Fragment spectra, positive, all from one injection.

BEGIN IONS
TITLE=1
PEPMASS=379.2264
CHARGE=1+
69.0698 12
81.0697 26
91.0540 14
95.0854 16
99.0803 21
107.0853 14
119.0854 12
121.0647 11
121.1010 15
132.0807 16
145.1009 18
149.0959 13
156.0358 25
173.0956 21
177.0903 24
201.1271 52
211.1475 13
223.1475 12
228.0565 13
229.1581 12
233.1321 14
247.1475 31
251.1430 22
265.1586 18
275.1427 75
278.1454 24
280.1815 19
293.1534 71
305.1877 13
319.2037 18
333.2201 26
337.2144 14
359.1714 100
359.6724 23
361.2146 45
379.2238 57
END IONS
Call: The ion is C25H31O3+. (p = 1.00). tR 366 s.
Fragment ions: m/z 69.0698 C5H9+; m/z 81.0697 C6H9+; m/z 91.0540 C7H7+; m/z 95.0854 C7H11+; m/z 99.0803 C6H11O+; m/z 107.0853 C8H11+; m/z 119.0854 C9H11+; m/z 121.0647 C8H9O+; m/z 145.1009 C11H13+; m/z 149.0959 C10H13O+; m/z 173.0956 C12H13O+; m/z 177.0903 C11H13O2+; m/z 201.1271 C14H17O+; m/z 211.1475 C16H19+; m/z 223.1475 C17H19+; m/z 229.1581 C16H21O+; m/z 233.1321 C18H17+; m/z 247.1475 C19H19+; m/z 251.1430 C18H19O+; m/z 265.1586 C19H21O+; m/z 275.1427 C20H19O+; m/z 280.1815 C20H24O+•; m/z 293.1534 C20H21O2+ (C5H10O lost); m/z 333.2201 C24H29O+ (CH2O2 lost); m/z 337.2144 C23H29O2+ (C2H2O lost); m/z 361.2146 C25H29O2+ (H2O lost); m/z 379.2238 C25H31O3+ precursor

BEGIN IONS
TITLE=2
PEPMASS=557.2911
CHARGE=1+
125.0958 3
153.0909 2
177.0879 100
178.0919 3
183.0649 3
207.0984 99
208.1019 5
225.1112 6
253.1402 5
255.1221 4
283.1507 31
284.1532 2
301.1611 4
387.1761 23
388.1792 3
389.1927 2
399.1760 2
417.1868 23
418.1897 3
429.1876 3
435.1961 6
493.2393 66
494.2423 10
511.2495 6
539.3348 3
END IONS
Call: Unassigned. tR 343 s.

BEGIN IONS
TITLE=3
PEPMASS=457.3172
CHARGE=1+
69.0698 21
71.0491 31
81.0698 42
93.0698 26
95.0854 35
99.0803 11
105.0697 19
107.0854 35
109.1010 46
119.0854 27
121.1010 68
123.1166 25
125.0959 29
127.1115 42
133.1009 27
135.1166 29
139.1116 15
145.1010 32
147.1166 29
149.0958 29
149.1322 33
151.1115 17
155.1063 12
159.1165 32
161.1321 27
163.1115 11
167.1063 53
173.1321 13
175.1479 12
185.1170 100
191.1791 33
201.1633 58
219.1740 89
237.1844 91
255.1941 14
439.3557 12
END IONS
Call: Small ions: 173.1321 C13H17+, 163.1115 C11H15O+, 161.1321 C12H17+, 159.1165 C12H15+, 155.1063 C9H15O2+, 151.1115 C10H15O+, 149.1322 C11H17+, 149.0958 C10H13O+, 147.1166 C11H15+, 145.1010 C11H13+, 139.1116 C9H15O+, 135.1166 C10H15+, 133.1009 C10H13+, 127.1115 C8H15O+, 125.0959 C8H13O+, 123.1166 C9H15+, 119.0854 C9H11+, 109.1010 C8H13+, 107.0854 C8H11+, 105.0697 C8H9+, 99.0803 C6H11O+, 95.0854 C7H11+, 93.0698 C7H9+, 81.0698 C6H9+, 71.0491 C4H7O+, 69.0698 C5H9+. Formula candidates: C24H46N2O4P+ 0.10. tR 367 s.

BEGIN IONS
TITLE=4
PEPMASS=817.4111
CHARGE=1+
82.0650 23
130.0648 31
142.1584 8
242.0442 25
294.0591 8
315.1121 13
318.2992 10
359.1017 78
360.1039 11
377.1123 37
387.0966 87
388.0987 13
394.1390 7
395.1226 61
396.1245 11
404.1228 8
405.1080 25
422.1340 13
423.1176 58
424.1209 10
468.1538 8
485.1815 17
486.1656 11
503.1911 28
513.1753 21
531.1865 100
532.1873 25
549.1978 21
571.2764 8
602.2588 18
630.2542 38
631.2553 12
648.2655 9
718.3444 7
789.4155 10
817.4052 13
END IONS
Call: Precursor loses CO to 789.4155. Small ions: 142.1584 C9H20N+, 130.0648 C9H8N+, 82.0650 C5H8N+. tR 357 s.

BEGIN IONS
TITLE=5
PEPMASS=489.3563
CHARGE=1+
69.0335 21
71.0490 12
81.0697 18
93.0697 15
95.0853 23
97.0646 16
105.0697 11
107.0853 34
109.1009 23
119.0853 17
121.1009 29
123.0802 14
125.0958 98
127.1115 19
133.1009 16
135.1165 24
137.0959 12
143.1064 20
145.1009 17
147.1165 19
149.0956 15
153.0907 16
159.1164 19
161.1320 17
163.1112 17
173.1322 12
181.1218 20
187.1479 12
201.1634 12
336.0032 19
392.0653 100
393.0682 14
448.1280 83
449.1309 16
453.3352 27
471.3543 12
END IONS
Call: The ion is C30H49O5+. (p = 0.99). tR 342 s.
Fragment ions: m/z 69.0335 C4H5O+; m/z 71.0490 C4H7O+; m/z 81.0697 C6H9+; m/z 93.0697 C7H9+; m/z 95.0853 C7H11+; m/z 97.0646 C6H9O+; m/z 105.0697 C8H9+; m/z 107.0853 C8H11+; m/z 109.1009 C8H13+; m/z 119.0853 C9H11+; m/z 123.0802 C8H11O+; m/z 125.0958 C8H13O+; m/z 127.1115 C8H15O+; m/z 133.1009 C10H13+; m/z 135.1165 C10H15+; m/z 137.0959 C9H13O+; m/z 143.1064 C8H15O2+; m/z 145.1009 C11H13+; m/z 147.1165 C11H15+; m/z 149.0956 C10H13O+; m/z 153.0907 C9H13O2+; m/z 159.1164 C12H15+; m/z 161.1320 C12H17+; m/z 163.1112 C11H15O+; m/z 173.1322 C13H17+; m/z 181.1218 C11H17O2+; m/z 187.1479 C14H19+; m/z 201.1634 C15H21+; m/z 453.3352 C30H45O3+ (2 H2O lost)

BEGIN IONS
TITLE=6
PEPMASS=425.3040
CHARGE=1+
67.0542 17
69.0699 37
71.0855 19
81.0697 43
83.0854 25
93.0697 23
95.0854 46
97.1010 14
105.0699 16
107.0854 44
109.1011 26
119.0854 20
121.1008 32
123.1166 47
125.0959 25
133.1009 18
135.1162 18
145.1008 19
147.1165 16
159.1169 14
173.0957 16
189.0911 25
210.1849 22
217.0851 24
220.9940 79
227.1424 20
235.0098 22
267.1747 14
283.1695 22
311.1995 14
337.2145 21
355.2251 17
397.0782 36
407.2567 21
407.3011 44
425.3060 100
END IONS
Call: The ion is C28H41O3+. A better scan would help confirm this. (p = 0.97). tR 355 s.
Fragment ions: m/z 67.0542 C5H7+; m/z 69.0699 C5H9+; m/z 71.0855 C5H11+; m/z 81.0697 C6H9+; m/z 83.0854 C6H11+; m/z 93.0697 C7H9+; m/z 95.0854 C7H11+; m/z 97.1010 C7H13+; m/z 105.0699 C8H9+; m/z 107.0854 C8H11+; m/z 109.1011 C8H13+; m/z 119.0854 C9H11+; m/z 123.1166 C9H15+; m/z 125.0959 C8H13O+; m/z 133.1009 C10H13+; m/z 135.1162 C10H15+; m/z 145.1008 C11H13+; m/z 147.1165 C11H15+; m/z 159.1169 C12H15+; m/z 173.0957 C12H13O+; m/z 189.0911 C12H13O2+; m/z 217.0851 C13H13O3+; m/z 227.1424 C16H19O+; m/z 267.1747 C19H23O+; m/z 283.1695 C19H23O2+; m/z 311.1995 C21H27O2+; m/z 337.2145 C23H29O2+ (C5H12O lost); m/z 355.2251 C23H31O3+ (C5H10 lost); m/z 425.3060 C28H41O3+ precursor

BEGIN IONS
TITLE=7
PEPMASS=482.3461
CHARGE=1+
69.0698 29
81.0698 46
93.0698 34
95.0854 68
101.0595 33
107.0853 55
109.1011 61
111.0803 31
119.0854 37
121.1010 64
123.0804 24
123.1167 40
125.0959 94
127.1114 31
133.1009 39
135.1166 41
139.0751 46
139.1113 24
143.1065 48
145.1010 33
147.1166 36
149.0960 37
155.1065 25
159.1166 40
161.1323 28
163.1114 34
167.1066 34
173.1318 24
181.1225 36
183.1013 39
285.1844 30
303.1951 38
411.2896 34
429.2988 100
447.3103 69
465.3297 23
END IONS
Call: Ion formula probably C27H48NO6+. This ion alone may not settle the call. (p = 0.70). tR 361 s.
Fragment ions: m/z 69.0698 C5H9+; m/z 81.0698 C6H9+; m/z 93.0698 C7H9+; m/z 95.0854 C7H11+; m/z 101.0595 C5H9O2+; m/z 107.0853 C8H11+; m/z 109.1011 C8H13+; m/z 111.0803 C7H11O+; m/z 119.0854 C9H11+; m/z 123.0804 C8H11O+; m/z 123.1167 C9H15+; m/z 125.0959 C8H13O+; m/z 127.1114 C8H15O+; m/z 133.1009 C10H13+; m/z 135.1166 C10H15+; m/z 139.0751 C8H11O2+; m/z 139.1113 C9H15O+; m/z 143.1065 C8H15O2+; m/z 145.1010 C11H13+; m/z 147.1166 C11H15+; m/z 149.0960 C10H13O+; m/z 155.1065 C9H15O2+; m/z 159.1166 C12H15+; m/z 161.1323 C12H17+; m/z 163.1114 C11H15O+; m/z 167.1066 C10H15O2+; m/z 173.1318 C13H17+; m/z 181.1225 C11H17O2+; m/z 183.1013 C10H15O3+; m/z 411.2896 C27H39O3+ (H9NO3 lost); m/z 429.2988 C27H41O4+ (2 H2O + NH3 lost); m/z 447.3103 C27H43O5+ (H2O + NH3 lost)

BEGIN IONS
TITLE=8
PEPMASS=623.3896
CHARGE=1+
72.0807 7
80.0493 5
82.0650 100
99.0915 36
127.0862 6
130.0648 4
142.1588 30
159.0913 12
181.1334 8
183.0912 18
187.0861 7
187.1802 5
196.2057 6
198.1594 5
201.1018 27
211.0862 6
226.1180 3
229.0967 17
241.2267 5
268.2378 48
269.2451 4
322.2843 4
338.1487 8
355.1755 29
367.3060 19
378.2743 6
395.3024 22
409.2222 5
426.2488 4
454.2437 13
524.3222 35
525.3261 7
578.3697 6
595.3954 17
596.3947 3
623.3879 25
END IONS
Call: Precursor loses CO to 595.3954. Small ions: 159.0913 C10H11N2+, 142.1588 C9H20N+, 127.0862 C6H11N2O+, 99.0915 C5H11N2+, 82.0650 C5H8N+, 80.0493 C5H6N+, 72.0807 C4H10N+. Formula candidates: C34H51N6O5+ 0.30. tR 352 s.

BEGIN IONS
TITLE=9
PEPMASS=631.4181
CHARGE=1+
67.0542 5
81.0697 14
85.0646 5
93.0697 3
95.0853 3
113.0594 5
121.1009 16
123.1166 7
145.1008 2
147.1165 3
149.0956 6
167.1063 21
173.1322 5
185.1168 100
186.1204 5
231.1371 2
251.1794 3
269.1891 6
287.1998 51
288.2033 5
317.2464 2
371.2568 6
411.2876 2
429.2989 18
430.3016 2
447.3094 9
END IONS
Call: Ion formula probably C37H59O8+. (p = 0.59). tR 356 s.
Fragment ions: m/z 67.0542 C5H7+; m/z 81.0697 C6H9+; m/z 85.0646 C5H9O+; m/z 113.0594 C6H9O2+; m/z 123.1166 C9H15+; m/z 149.0956 C10H13O+; m/z 167.1063 C10H15O2+; m/z 173.1322 C13H17+; m/z 185.1168 C10H17O3+; m/z 269.1891 C19H25O+; m/z 287.1998 C19H27O2+; m/z 371.2568 C24H35O3+; m/z 429.2989 C27H41O4+; m/z 447.3094 C27H43O5+

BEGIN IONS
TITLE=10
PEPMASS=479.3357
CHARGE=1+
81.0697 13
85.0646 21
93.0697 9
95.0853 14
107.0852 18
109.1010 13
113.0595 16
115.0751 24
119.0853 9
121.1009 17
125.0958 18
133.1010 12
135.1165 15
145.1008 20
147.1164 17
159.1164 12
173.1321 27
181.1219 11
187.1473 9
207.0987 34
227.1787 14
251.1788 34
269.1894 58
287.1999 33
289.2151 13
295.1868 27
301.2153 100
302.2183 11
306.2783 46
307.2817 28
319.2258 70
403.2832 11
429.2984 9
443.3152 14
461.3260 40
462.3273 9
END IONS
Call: Ion formula probably C28H47O6+. This ion alone may not settle the call. (p = 0.53). tR 353 s.
Fragment ions: m/z 81.0697 C6H9+; m/z 85.0646 C5H9O+; m/z 93.0697 C7H9+; m/z 95.0853 C7H11+; m/z 107.0852 C8H11+; m/z 109.1010 C8H13+; m/z 113.0595 C6H9O2+; m/z 115.0751 C6H11O2+; m/z 119.0853 C9H11+; m/z 125.0958 C8H13O+; m/z 133.1010 C10H13+; m/z 135.1165 C10H15+; m/z 145.1008 C11H13+; m/z 147.1164 C11H15+; m/z 159.1164 C12H15+; m/z 173.1321 C13H17+; m/z 181.1219 C11H17O2+; m/z 187.1473 C14H19+; m/z 227.1787 C17H23+; m/z 251.1788 C19H23+; m/z 287.1999 C19H27O2+; m/z 289.2151 C19H29O2+; m/z 301.2153 C20H29O2+; m/z 319.2258 C20H31O3+; m/z 403.2832 C25H39O4+ (C3H8O2 lost); m/z 429.2984 C27H41O4+ (CH6O2 lost); m/z 443.3152 C28H43O4+ (2 H2O lost); m/z 461.3260 C28H45O5+ (H2O lost)

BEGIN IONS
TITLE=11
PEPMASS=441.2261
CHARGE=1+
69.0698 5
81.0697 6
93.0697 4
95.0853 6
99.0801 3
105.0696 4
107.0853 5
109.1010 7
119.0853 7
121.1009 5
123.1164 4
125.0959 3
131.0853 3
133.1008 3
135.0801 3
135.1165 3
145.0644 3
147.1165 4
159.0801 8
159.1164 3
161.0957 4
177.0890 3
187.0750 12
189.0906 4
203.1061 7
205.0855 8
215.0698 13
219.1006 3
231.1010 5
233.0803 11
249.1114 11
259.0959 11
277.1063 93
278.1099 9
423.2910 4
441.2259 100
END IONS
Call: Ion C26H33O6+, likely [M+H]+ of C26H32O6; structure open. (p = 0.75). tR 345 s.
Fragment ions: m/z 69.0698 C5H9+; m/z 81.0697 C6H9+; m/z 93.0697 C7H9+; m/z 95.0853 C7H11+; m/z 105.0696 C8H9+; m/z 107.0853 C8H11+; m/z 109.1010 C8H13+; m/z 119.0853 C9H11+; m/z 123.1164 C9H15+; m/z 147.1165 C11H15+; m/z 159.0801 C11H11O+; m/z 161.0957 C11H13O+; m/z 187.0750 C12H11O2+; m/z 189.0906 C12H13O2+; m/z 203.1061 C13H15O2+; m/z 205.0855 C12H13O3+; m/z 215.0698 C13H11O3+; m/z 231.1010 C14H15O3+; m/z 233.0803 C13H13O4+; m/z 249.1114 C14H17O4+; m/z 259.0959 C15H15O4+; m/z 277.1063 C15H17O5+; m/z 441.2259 C26H33O6+ precursor

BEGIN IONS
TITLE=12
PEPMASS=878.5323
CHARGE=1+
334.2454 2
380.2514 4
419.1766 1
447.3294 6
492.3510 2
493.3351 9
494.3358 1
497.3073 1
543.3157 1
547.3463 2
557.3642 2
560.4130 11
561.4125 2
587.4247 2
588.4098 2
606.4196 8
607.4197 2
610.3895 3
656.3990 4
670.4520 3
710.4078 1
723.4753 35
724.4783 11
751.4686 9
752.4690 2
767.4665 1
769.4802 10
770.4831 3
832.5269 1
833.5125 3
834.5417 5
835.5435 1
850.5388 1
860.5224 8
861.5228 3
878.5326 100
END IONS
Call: Precursor loses H2O to 860.5224, CO2 to 834.5417. tR 353 s.

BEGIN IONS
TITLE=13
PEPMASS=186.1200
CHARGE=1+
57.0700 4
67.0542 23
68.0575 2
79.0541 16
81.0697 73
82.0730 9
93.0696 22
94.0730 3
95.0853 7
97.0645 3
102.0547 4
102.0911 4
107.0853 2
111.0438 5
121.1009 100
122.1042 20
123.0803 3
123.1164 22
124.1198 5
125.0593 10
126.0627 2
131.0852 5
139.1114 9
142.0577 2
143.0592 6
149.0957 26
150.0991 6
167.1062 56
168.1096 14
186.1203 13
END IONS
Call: Ion C10H17O3+, likely [M+H]+ of C10H16O3; structure open. The selected precursor is its M+1 isotope peak. (p = 0.88). tR 351 s.

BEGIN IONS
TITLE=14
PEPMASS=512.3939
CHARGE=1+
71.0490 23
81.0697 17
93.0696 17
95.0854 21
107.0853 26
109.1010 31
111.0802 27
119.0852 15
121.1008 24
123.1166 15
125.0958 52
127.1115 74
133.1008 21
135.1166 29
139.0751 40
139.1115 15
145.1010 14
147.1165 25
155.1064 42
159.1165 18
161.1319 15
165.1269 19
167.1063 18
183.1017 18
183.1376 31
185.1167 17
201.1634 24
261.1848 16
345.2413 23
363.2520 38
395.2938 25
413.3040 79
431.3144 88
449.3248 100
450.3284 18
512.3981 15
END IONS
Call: Ion formula probably C29H54NO6+. (p = 0.57). tR 351 s.
Fragment ions: m/z 71.0490 C4H7O+; m/z 81.0697 C6H9+; m/z 93.0696 C7H9+; m/z 95.0854 C7H11+; m/z 107.0853 C8H11+; m/z 109.1010 C8H13+; m/z 111.0802 C7H11O+; m/z 119.0852 C9H11+; m/z 123.1166 C9H15+; m/z 125.0958 C8H13O+; m/z 127.1115 C8H15O+; m/z 133.1008 C10H13+; m/z 135.1166 C10H15+; m/z 139.0751 C8H11O2+; m/z 139.1115 C9H15O+; m/z 145.1010 C11H13+; m/z 147.1165 C11H15+; m/z 155.1064 C9H15O2+; m/z 159.1165 C12H15+; m/z 161.1319 C12H17+; m/z 165.1269 C11H17O+; m/z 167.1063 C10H15O2+; m/z 183.1017 C10H15O3+; m/z 183.1376 C11H19O2+; m/z 185.1167 C10H17O3+; m/z 201.1634 C15H21+; m/z 261.1848 C17H25O2+; m/z 395.2938 C27H39O2+; m/z 413.3040 C27H41O3+ (C2H13NO3 lost); m/z 431.3144 C27H43O4+ (C2H11NO2 lost); m/z 449.3248 C27H45O5+ (C2H9NO lost); m/z 512.3981 C29H54NO6+ precursor

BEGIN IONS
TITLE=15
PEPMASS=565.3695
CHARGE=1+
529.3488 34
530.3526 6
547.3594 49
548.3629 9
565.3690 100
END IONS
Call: Ion C30H54NaO8+, likely [M+Na]+ of C30H54O8; structure open. (p = 0.85). tR 363 s.
Fragment ions: m/z 547.3594 C30H52NaO7+ (H2O lost); m/z 565.3690 C30H54NaO8+ precursor

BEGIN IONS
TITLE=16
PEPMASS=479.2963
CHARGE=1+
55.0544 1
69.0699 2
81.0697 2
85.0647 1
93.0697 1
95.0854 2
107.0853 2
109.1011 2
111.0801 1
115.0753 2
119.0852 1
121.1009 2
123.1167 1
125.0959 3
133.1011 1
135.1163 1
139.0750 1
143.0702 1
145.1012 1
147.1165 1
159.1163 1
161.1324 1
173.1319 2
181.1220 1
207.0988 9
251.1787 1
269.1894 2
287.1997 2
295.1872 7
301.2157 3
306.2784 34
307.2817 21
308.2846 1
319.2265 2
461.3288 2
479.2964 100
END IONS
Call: Small ions: 125.0959 C8H13O+, 109.1011 C8H13+, 95.0854 C7H11+, 81.0697 C6H9+. tR 357 s.

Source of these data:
Organism: Alternaria
Instrument: Q Exactive
Extract: ethyl acetate
Time: 3 weeks
Material: fungal culture extract
Method: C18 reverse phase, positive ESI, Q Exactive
Dataset: Chemical and Genetic Fungal Diversity
